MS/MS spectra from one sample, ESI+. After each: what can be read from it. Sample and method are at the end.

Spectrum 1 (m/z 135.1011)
{59.050, 8}(C3H7O+) {73.065, 100}(C4H9O+ (piece *CCOCC)) {89.060, 20}(C4H9O2+)
Identity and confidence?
Likely 2-(2-Ethoxyethoxy)ethanol, CCOCCOCCO (C6H14O3, [M+H]+). Class: Organooxygen compounds. Confidence 0.80. Retention 8.6 min.
Chance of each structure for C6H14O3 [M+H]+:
  80% 2-(2-Ethoxyethoxy)ethanol, CCOCCOCCO
  20% not listed

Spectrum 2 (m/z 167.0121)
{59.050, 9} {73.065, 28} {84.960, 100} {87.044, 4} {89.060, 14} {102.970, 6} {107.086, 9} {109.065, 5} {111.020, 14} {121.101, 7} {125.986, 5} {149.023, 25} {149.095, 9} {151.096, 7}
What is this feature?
Low-mass fragments fit 59.050 C3H7O+. Retention 8.6 min.

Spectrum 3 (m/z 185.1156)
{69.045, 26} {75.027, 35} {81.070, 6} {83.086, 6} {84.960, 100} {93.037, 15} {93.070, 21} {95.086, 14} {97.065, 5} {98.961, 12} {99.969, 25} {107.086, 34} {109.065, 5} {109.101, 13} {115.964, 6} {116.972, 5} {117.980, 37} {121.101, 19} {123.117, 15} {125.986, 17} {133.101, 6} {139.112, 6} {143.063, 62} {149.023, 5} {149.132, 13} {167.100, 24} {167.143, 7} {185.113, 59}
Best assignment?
Neutral losses: CH2O2 + H2O to 121.101. Low-mass fragments fit 139.112 C9H15O+, 133.101 C10H13+, 123.117 C9H15+, 121.101 C9H13+, 109.101 C8H13+, 107.086 C8H11+, 97.065 C6H9O+, 95.086 C7H11+, 93.070 C7H9+. Retention 8.6 min.

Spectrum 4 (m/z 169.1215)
{67.055, 7}(C5H7+) {69.070, 6}(C5H9+) {70.958, 5} {71.050, 4} {79.055, 3} {81.070, 47}(C6H9+) {90.063, 4} {91.055, 15}(C7H7+) {93.070, 82}(C7H9+) {95.086, 17}(C7H11+) {96.961, 24} {105.070, 14}(C8H9+) {107.086, 57}(C8H11+) {108.089, 4} {109.065, 33}(C7H9O+) {109.101, 38}(C8H13+) {111.044, 8}(C6H7O2+) {111.081, 19}(C7H11O+) {114.972, 21} {123.080, 25}(C8H11O+) {123.117, 48}(C9H15+) {128.020, 4} {128.951, 100} {133.101, 52}(C10H13+) {141.055, 6} {146.961, 6} {151.111, 21}(C10H15O+) {169.122, 17}(C10H17O2+ (precursor))
Annotation?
Ion C10H17O2+, likely [M+H]+ of C10H16O2; structure open. Confidence 0.96. Retention 8.6 min.

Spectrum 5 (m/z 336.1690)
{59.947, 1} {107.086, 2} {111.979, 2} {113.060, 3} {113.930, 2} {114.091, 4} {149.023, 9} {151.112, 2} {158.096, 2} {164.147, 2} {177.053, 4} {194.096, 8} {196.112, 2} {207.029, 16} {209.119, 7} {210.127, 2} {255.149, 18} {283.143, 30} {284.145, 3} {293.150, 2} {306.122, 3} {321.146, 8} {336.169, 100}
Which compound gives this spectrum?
Low-mass fragments fit 158.096 C11H12N+, 114.091 C6H12NO+, 107.086 C8H11+. Retention 8.6 min.

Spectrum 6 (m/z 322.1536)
{69.070, 24}(C5H9+) {155.060, 9}(C10H7N2+) {157.075, 3} {185.071, 3} {226.097, 25}(C13H12N3O+) {238.097, 6}(C14H12N3O+) {253.084, 12}(C14H11N3O2+•) {254.092, 100}(C14H12N3O2+) {255.095, 11} {266.092, 50}(C15H12N3O2+) {267.095, 5}
What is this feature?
Tentatively C=CC(C)(C)c1[nH]c2ccccc2c1C=c1nc(O)c(=C)[nH]c1=O (C19H19N3O2, [M+H]+). Class: Indoles and derivatives. Confidence 0.70. Retention 8.6 min.
Chance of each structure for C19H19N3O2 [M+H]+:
  70% C=CC(C)(C)c1[nH]c2ccccc2c1C=c1nc(O)c(=C)[nH]c1=O
  30% not listed

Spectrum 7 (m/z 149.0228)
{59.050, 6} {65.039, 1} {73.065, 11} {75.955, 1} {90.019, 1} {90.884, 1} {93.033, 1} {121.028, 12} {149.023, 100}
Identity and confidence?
The ion is C8H5O3+. May be an in-source fragment. Retention 8.7 min.

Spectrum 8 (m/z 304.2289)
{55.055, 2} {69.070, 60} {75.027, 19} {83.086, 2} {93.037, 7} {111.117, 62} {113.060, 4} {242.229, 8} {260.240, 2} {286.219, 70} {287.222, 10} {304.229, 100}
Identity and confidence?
Neutral losses: H2O to 286.219. Formula candidates: C16H34NO2S+ (83% of fragment height). If right, neutral C16H33NO2S, [M+H]+. Under C16H34NO2S+: main product ions: 286.219 C16H32NOS+, 113.060 C6H9O2+, 111.117 C8H15+, 93.037 C3H9OS+, 75.027 C3H7S+, 69.070 C5H9+. Retention 8.7 min.

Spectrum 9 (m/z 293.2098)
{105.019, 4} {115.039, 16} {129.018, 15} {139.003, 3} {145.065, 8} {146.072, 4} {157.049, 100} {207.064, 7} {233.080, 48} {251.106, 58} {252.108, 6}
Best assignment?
Best ion formula, uncertain: C18H29O3+. A better scan would help confirm this. Some main peaks are unassigned, so the spectrum may be mixed. Retention 8.7 min.

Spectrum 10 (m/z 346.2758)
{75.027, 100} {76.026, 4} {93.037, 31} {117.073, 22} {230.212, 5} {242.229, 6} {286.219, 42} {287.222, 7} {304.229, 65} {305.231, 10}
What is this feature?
Neutral losses: C3H6 to 304.229. Formula candidates: C19H40NO2S+ (76% of fragment height). Retention 8.7 min.

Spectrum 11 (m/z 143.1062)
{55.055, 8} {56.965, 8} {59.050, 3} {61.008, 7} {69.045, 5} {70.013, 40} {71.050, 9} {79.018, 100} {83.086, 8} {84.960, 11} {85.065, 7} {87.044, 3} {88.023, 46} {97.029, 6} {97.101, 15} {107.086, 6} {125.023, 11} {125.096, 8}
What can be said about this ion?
Ion C8H15O2+, likely [M+H]+ of C8H14O2; structure open. Some main peaks are unassigned, so the spectrum may be mixed. Retention 8.7 min.

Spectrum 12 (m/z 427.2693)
{69.070, 8}(C5H9+) {196.112, 32}(C14H14N+) {197.116, 5} {210.128, 11}(C15H16N+) {214.122, 100}(C14H16NO+) {215.126, 9} {228.138, 6}(C15H18NO+) {264.174, 14}(C19H22N+) {270.123, 47}(C15H16N3O2+) {271.127, 6} {282.124, 6}(C16H16N3O2+) {282.185, 50}(C19H24NO+) {283.188, 10} {324.170, 28}(C19H22N3O2+) {336.169, 14} {337.173, 7} {338.185, 43}(C20H24N3O2+) {339.189, 5} {354.180, 24}(C20H24N3O3+) {392.234, 5}(C24H30N3O2+)
What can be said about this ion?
Best ion formula, uncertain: C24H35N4O3+. This ion alone may not settle the call. Confidence 0.89. Retention 8.7 min.

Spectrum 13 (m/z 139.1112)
{56.966, 100} {69.034, 5}(C4H5O+) {69.070, 17}(C5H9+) {74.097, 5} {79.055, 10}(C6H7+) {81.070, 24}(C6H9+) {83.050, 73}(C5H7O+) {91.054, 3} {93.070, 50}(C7H9+) {95.049, 4}(C6H7O+) {95.086, 21}(C7H11+) {97.065, 24}(C6H9O+) {98.962, 23} {98.985, 25} {116.972, 30} {121.029, 5} {121.040, 6} {121.101, 34}(C9H13+) {139.111, 68}(C9H15O+ (precursor))
What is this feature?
The ion is C9H15O+. Confidence 1.00. Retention 8.7 min.

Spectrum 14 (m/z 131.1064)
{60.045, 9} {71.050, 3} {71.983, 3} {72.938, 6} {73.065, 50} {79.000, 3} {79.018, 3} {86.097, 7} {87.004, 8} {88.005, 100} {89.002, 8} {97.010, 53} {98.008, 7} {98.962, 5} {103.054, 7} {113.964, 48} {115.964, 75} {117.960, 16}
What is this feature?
Ion C7H15O2+, likely [M+H]+ of C7H14O2; structure open. Some main peaks are unassigned, so the spectrum may be mixed. Retention 8.7 min.

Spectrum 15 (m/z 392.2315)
{57.070, 4} {69.070, 15}(C5H9+) {71.086, 4} {75.026, 18} {114.091, 6}(C6H12NO+) {117.073, 3} {149.023, 100} {150.026, 6} {158.096, 4} {165.103, 3} {184.112, 5}(C13H14N+) {193.096, 4} {194.098, 4} {196.112, 51}(C14H14N+) {197.117, 5} {208.111, 26}(C15H14N+) {225.138, 3} {226.145, 3} {236.106, 6}(C16H14NO+) {250.159, 4}(C18H20N+) {256.107, 12}(C14H14N3O2+) {264.174, 29}(C19H22N+) {265.180, 5} {268.109, 3} {304.167, 5} {304.229, 5} {324.169, 12}(C19H22N3O2+) {336.169, 5}(C20H22N3O2+)
What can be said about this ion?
Ion C24H30N3O2+, likely [M+H]+ of C24H29N3O2; structure open. Confidence 0.81. Retention 8.7 min.

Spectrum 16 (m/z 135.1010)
{59.050, 5}(C3H7O+) {73.065, 100}(C4H9O+ (piece *CCOCC)) {74.068, 4} {89.060, 24}(C4H9O2+) {135.102, 3}(C6H15O3+ (precursor))
Annotation?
Likely 2-(2-Ethoxyethoxy)ethanol, CCOCCOCCO (C6H14O3, [M+H]+). Class: Organooxygen compounds. Confidence 0.80. Retention 8.8 min.
Chance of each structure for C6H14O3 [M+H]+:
  80% 2-(2-Ethoxyethoxy)ethanol, CCOCCOCCO
  20% not listed

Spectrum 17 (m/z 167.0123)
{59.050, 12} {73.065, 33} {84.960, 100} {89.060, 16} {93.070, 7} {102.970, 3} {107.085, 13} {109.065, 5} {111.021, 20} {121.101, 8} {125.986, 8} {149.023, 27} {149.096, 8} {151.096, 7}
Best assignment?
Low-mass fragments fit 59.050 C3H7O+. Retention 8.8 min.

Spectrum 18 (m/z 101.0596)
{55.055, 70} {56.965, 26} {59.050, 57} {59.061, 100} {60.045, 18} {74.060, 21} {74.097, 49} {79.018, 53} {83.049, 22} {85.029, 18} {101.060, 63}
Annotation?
The ion is C5H9O2+. May be an in-source fragment. Retention 8.8 min.

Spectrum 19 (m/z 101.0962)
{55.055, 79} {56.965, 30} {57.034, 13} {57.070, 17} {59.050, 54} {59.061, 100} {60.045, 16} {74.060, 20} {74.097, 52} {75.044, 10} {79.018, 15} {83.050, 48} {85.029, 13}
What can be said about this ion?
Ion C6H13O+, likely [M+H]+ of C6H12O; structure open. Retention 8.8 min.

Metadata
Organisms in the study include: Bacteria, Fungi
MS platform: Q Exactive Plus
Preparation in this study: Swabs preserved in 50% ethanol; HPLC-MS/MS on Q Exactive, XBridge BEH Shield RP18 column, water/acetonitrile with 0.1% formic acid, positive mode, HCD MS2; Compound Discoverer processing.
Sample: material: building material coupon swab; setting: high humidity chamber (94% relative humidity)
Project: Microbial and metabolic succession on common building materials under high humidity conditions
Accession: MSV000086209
